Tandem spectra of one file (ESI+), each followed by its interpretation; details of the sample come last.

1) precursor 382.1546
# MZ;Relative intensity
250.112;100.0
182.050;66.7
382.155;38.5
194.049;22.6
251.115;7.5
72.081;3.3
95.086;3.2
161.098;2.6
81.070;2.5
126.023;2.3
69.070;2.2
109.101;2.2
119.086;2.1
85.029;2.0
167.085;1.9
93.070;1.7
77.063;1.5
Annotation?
Neutral losses: C5H8O4 to 250.112. Main product ions: 194.049 C7H8N5S+, 182.050 C6H8N5S+. [M+H]+ of C16H23N5O4S, probably CSc1nc(NCC=C(C)C)c2ncn(C3OC(CO)C(O)C3O)c2n1. Estimated probability 0.74. Eluted at 4.3 min.
Structure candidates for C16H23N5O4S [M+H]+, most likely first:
CSc1nc(NCC=C(C)C)c2ncn(C3OC(CO)C(O)C3O)c2n1 (74%)
none of these (26%)

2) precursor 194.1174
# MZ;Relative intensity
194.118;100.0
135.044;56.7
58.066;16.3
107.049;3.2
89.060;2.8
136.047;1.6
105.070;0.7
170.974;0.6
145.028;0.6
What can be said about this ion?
Neutral losses: C3H9N to 135.044. Peaks explained: 135.044 C8H7O2+, 107.049 C7H7O+, 58.066 C3H8N+. Tentatively (4-carboxyphenyl)methyl-trimethylazanium, C[N+](C)(C)Cc1ccc(C(=O)O)cc1 (C11H16NO2, [M]+). Estimated probability 0.58. Eluted at 4.3 min.
Structure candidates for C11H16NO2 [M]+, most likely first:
(4-carboxyphenyl)methyl-trimethylazanium, C[N+](C)(C)Cc1ccc(C(=O)O)cc1 (58%)
(3-carboxyphenyl)methyl-trimethylazanium, C[N+](C)(C)Cc1cccc(C(=O)O)c1 (6%)
none of these (36%)

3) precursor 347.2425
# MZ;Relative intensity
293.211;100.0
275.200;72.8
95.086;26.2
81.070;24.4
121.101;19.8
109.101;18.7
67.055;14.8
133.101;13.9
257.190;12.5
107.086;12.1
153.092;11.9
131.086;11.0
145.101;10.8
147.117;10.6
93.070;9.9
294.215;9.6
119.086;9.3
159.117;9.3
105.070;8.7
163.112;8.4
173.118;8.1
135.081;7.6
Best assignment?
Neutral losses: 3 H2O to 293.211. Fragments: 293.211 C18H29O3+, 275.200 C18H27O2+, 95.086 C7H11+, 81.070 C6H9+. C18H35O6+; most likely C18H34O6 as [M+H]+. No structure assigned. Estimated probability 1.00. Eluted at 4.3 min.
Structure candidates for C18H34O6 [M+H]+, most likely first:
Phloionic acid, O=C(O)CCCCCCCC(O)C(O)CCCCCCCC(=O)O (30%)
none of these (70%)

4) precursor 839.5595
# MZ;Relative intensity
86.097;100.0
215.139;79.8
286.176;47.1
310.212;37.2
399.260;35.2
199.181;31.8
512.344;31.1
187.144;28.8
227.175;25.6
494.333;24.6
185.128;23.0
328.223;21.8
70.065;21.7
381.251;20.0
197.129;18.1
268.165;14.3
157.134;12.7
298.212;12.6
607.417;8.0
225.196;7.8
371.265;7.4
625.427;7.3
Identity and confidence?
Fragments: 286.176 C13H24N3O4+, 227.175 C12H23N2O2+, 215.139 C10H19N2O3+, 199.181 C11H23N2O+, 187.144 C9H19N2O2+, 86.097 C5H12N+. Ion formula probably C41H75N8O10+. Estimated probability 0.52. Eluted at 4.0 min.

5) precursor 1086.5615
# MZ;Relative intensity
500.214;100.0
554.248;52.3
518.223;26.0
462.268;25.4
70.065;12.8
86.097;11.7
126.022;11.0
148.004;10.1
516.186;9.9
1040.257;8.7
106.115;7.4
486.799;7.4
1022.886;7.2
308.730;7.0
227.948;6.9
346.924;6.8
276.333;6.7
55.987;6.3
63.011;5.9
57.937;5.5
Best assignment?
Low-mass fragments fit 86.097 C5H12N+, 70.065 C4H8N+. No formula scored well. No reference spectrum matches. Eluted at 4.1 min.

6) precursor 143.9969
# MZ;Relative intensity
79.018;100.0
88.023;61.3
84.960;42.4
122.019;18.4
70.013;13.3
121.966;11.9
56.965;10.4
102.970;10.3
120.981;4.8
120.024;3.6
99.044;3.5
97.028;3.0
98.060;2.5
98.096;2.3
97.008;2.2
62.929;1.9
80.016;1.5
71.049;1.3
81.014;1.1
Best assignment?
Likely inorganic or metal-containing ion. This scan alone may not settle the call. Estimated probability 0.78. Eluted at 4.0 min.

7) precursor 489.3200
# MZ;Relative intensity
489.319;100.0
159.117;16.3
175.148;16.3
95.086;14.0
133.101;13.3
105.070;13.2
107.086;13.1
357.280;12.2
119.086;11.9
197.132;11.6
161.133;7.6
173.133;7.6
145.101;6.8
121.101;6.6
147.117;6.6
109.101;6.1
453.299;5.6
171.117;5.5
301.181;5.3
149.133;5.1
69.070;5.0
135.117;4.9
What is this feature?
Neutral losses: 2 H2O to 453.299, C5H8O4 to 357.280. Low-mass fragments fit 159.117 C12H15+, 133.101 C10H13+, 107.086 C8H11+, 105.070 C8H9+, 95.086 C7H11+. No formula scored well. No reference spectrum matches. Eluted at 4.3 min.

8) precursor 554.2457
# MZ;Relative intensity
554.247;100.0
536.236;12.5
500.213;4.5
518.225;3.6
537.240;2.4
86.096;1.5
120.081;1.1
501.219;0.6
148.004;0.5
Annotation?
Neutral losses: H2O to 536.236, 2 H2O to 518.225, 3 H2O to 500.213. Ion formula probably C27H37N3NaO8+. This ion alone may not settle the call. Estimated probability 0.54. Eluted at 4.1 min.

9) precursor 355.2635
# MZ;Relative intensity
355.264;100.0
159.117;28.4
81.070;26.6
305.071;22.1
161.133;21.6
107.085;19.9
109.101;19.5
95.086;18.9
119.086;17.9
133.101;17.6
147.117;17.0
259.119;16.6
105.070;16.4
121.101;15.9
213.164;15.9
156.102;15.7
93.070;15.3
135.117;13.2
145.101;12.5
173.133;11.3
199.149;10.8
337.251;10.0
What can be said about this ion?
Fragment formulas: 161.133 C12H17+, 159.117 C12H15+, 109.101 C8H13+, 107.085 C8H11+, 95.086 C7H11+, 81.070 C6H9+. Ion formula probably C24H35O2+. May be an in-source fragment. Estimated probability 0.76. Eluted at 4.2 min.

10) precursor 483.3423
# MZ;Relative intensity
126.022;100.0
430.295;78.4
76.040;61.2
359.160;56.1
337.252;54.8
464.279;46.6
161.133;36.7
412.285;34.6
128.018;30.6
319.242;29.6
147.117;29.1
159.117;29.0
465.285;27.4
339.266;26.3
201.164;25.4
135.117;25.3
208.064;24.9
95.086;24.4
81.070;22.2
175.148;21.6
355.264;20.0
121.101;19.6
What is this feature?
Likely glycocholic acid, CC(CCC(=O)NCC(=O)O)C1CCC2C3C(O)CC4CC(O)CCC4(C)C3CC(O)C12C or a close isomer (C26H43NO6, [M+NH4]+). Likely class: Steroids and steroid derivatives. Estimated probability 0.79. Eluted at 4.1 min.
Structure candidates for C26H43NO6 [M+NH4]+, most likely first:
glycohyocholic acid, CC(CCC(=O)NCC(=O)O)C1CCC2C3C(O)C(O)C4CC(O)CCC4(C)C3CCC12C (15%)
CC(CCC(=O)NCC(=O)O)C1CCC2C3(O)CCC4CC(O)CCC4(C)C3CC(O)C12C (7%)
glycocholic acid, CC(CCC(=O)NCC(=O)O)C1CCC2C3C(O)CC4CC(O)CCC4(C)C3CC(O)C12C (6%)
CC(CCC(=O)NCC(=O)O)C1CCC2C3CC(O)C4CC(O)CCC4(C)C3CC(O)C12C (4%)
none of these (68%)

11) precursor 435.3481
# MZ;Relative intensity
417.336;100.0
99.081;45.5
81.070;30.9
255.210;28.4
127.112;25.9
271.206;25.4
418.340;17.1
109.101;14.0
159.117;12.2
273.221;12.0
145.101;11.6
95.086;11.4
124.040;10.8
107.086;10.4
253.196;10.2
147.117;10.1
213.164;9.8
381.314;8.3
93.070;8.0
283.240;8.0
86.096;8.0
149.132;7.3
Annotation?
Fragments: 417.336 C27H45O3+, 127.112 C8H15O+, 99.081 C6H11O+, 81.070 C6H9+. C27H47O4+; most likely C27H46O4 as [M+H]+. No structure assigned. Estimated probability 0.83. Eluted at 4.1 min.

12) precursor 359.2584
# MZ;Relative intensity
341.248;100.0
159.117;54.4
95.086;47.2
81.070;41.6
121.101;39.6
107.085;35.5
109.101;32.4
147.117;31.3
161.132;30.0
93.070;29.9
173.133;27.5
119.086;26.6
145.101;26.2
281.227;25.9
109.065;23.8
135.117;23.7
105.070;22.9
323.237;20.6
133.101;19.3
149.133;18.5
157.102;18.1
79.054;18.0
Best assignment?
Neutral losses: H2O to 341.248, 2 H2O to 323.237. Low-mass fragments fit 159.117 C12H15+, 121.101 C9H13+, 107.085 C8H11+, 95.086 C7H11+, 81.070 C6H9+. No formula scored well. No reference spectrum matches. Eluted at 4.2 min.

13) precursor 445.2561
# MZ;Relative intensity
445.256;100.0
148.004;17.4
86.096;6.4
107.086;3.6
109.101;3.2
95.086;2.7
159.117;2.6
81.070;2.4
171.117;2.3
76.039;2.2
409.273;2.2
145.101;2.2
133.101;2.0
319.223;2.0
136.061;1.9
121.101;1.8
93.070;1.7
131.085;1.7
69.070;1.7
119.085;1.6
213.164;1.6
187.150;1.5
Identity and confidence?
Low-mass fragments fit 159.117 C12H15+, 109.101 C8H13+, 107.086 C8H11+, 95.086 C7H11+, 86.096 C5H12N+. Often a marker: 86.096 (leucine or isoleucine immonium); isomers are possible. No formula scored well. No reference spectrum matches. Eluted at 4.2 min.

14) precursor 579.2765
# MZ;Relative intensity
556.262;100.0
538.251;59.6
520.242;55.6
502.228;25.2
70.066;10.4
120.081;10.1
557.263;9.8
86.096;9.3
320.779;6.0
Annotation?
Low-mass fragments fit 120.081 C8H10N+, 86.096 C5H12N+, 70.066 C4H8N+. No formula scored well. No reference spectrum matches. Eluted at 4.2 min.

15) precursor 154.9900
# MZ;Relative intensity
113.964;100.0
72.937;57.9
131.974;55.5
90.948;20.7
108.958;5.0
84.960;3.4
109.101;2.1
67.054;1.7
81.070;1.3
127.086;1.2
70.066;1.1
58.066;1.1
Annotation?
Likely inorganic or metal-containing ion. Estimated probability 0.80. Eluted at 4.2 min.
